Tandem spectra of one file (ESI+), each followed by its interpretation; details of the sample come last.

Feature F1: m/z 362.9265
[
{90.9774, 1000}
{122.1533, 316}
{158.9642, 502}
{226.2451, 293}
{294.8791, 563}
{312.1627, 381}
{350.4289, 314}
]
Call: Likely salt cluster ion: C5H5O10Na6+. A better scan would help confirm this. Eluted at 14.4 min. Collision energy 25.

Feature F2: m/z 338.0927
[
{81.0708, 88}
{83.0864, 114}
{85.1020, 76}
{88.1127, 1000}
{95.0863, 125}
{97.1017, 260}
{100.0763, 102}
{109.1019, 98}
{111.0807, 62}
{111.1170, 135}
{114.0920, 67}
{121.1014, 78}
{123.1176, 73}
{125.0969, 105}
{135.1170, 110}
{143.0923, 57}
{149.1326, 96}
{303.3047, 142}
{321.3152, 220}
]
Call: Fragments with one fitting formula: 135.1170 C10H15+, 125.0969 C8H13O+, 123.1176 C9H15+, 121.1014 C9H13+, 114.0920 C6H12NO+, 111.1170 C8H15+, 111.0807 C7H11O+, 109.1019 C8H13+, 100.0763 C5H10NO+, 97.1017 C7H13+, 95.0863 C7H11+, 88.1127 C5H14N+, 85.1020 C6H13+, 83.0864 C6H11+. No formula scored well. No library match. The spectrum may be mixed. Eluted at 14.4 min. Collision energy 25.

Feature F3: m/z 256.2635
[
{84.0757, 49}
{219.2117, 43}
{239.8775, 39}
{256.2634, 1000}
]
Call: Tentative composition C16H34NO+. Eluted at 14.4 min. Collision energy 25.

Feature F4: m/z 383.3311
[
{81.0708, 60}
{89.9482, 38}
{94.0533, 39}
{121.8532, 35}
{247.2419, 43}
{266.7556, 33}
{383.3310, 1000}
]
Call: Tentative composition C27H43O+. A better scan would help confirm this. Eluted at 14.4 min. Collision energy 25.

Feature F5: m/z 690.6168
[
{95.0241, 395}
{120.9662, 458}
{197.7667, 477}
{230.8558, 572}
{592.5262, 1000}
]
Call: Composition C42H85KNO3+; not identified further. Another ion of the same compound would help confirm this. Much of the strong signal is not assigned to this ion. Eluted at 14.4 min. Collision energy 25.

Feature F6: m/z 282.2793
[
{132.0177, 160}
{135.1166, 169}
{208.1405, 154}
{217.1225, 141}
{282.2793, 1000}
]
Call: Composition C18H36NO+; not identified further. A better scan would help confirm this. Eluted at 14.5 min. Collision energy 25.

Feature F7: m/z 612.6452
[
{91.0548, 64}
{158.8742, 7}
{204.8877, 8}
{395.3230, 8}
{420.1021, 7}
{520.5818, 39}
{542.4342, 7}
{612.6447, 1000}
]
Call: Tentative composition C43H82N+. Eluted at 14.4 min. Collision energy 25.

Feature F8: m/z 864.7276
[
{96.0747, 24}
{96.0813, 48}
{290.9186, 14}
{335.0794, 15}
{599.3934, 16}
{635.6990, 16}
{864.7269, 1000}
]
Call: Composition C50H99NNaO8+; not identified further. Another ion of the same compound would help confirm this. Eluted at 14.4 min. Collision energy 25.

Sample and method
Sample origin: Homo sapiens
MS platform: Thermo Q Exactive Orbitrap
Run details: a blank or control run
Medium: DMEM with 10% fetal bovine serum
Method: positive ion mode
Genotype: control shRNA (shNC)
Strain: RCC4
Extract: methanol-chloroform lipid extraction
Material: renal cancer cells
Title: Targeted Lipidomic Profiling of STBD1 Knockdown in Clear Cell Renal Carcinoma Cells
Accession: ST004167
